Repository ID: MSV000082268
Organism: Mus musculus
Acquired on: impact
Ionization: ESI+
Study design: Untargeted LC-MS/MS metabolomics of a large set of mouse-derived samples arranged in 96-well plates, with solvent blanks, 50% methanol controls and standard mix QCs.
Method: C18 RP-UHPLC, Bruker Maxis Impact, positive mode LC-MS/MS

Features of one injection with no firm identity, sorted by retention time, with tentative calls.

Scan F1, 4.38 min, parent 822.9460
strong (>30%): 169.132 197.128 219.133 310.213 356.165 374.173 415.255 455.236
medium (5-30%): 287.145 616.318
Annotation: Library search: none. Formula: undetermined.

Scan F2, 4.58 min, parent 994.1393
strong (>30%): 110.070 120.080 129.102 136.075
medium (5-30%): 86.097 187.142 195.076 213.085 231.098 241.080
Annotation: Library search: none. Formula: undetermined. Fragments with one fitting formula: 129.102 C6H13N2O+, 120.080 C8H10N+, 86.097 C5H12N+. Often a marker: 120.080 (phenylalanine immonium), 86.097 (leucine or isoleucine immonium); isomers are possible.

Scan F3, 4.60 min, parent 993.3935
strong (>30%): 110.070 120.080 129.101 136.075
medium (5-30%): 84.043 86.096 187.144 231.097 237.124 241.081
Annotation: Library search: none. Formula: undetermined. Fragments with one fitting formula: 120.080 C8H10N+, 86.096 C5H12N+, 84.043 C4H6NO+. Often a marker: 120.080 (phenylalanine immonium), 86.096 (leucine or isoleucine immonium), 84.043 (glutamate or glutamine fragment); isomers are possible.

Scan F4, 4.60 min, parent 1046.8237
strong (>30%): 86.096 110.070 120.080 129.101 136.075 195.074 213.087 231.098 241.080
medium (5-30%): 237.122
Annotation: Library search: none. Formula: undetermined. Fragments with one fitting formula: 120.080 C8H10N+, 86.096 C5H12N+. Often a marker: 120.080 (phenylalanine immonium), 86.096 (leucine or isoleucine immonium); isomers are possible.

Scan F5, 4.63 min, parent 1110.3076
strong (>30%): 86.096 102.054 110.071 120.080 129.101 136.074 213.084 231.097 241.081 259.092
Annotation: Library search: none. Formula: undetermined. Fragments with one fitting formula: 120.080 C8H10N+, 102.054 C4H8NO2+, 86.096 C5H12N+. Often a marker: 120.080 (phenylalanine immonium), 86.096 (leucine or isoleucine immonium); isomers are possible.

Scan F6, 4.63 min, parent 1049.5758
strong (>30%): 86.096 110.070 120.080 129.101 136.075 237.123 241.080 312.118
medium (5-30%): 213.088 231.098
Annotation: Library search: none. Formula: undetermined. Fragments with one fitting formula: 120.080 C8H10N+, 110.070 C5H8N3+, 86.096 C5H12N+. Often a marker: 120.080 (phenylalanine immonium), 110.070 (histidine immonium), 86.096 (leucine or isoleucine immonium); isomers are possible.

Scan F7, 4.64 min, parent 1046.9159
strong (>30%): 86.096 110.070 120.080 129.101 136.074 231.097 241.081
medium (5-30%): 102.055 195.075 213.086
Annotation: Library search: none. Formula: undetermined. Fragments with one fitting formula: 120.080 C8H10N+, 110.070 C5H8N3+, 102.055 C4H8NO2+, 86.096 C5H12N+. Often a marker: 120.080 (phenylalanine immonium), 110.070 (histidine immonium), 86.096 (leucine or isoleucine immonium); isomers are possible.

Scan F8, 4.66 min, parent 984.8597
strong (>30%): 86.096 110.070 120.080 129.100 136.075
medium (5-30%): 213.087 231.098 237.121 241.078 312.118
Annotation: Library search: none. Formula: undetermined. Fragments with one fitting formula: 136.075 C8H10NO+, 120.080 C8H10N+, 86.096 C5H12N+. Often a marker: 136.075 (tyrosine immonium), 120.080 (phenylalanine immonium), 86.096 (leucine or isoleucine immonium); isomers are possible.

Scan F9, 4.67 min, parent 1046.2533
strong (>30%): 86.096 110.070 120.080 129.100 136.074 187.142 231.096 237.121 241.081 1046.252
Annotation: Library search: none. Formula: undetermined. Fragments with one fitting formula: 120.080 C8H10N+, 110.070 C5H8N3+, 86.096 C5H12N+. Often a marker: 120.080 (phenylalanine immonium), 110.070 (histidine immonium), 86.096 (leucine or isoleucine immonium); isomers are possible.

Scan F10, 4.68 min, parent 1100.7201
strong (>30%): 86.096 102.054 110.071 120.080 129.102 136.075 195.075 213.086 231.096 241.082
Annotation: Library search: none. Formula: undetermined. Fragments with one fitting formula: 120.080 C8H10N+, 102.054 C4H8NO2+, 86.096 C5H12N+. Often a marker: 120.080 (phenylalanine immonium), 86.096 (leucine or isoleucine immonium); isomers are possible.

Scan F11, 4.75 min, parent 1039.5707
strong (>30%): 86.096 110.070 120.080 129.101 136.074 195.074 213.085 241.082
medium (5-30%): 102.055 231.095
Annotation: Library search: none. Formula: undetermined. Fragments with one fitting formula: 120.080 C8H10N+, 110.070 C5H8N3+, 102.055 C4H8NO2+, 86.096 C5H12N+. Often a marker: 120.080 (phenylalanine immonium), 110.070 (histidine immonium), 86.096 (leucine or isoleucine immonium); isomers are possible.
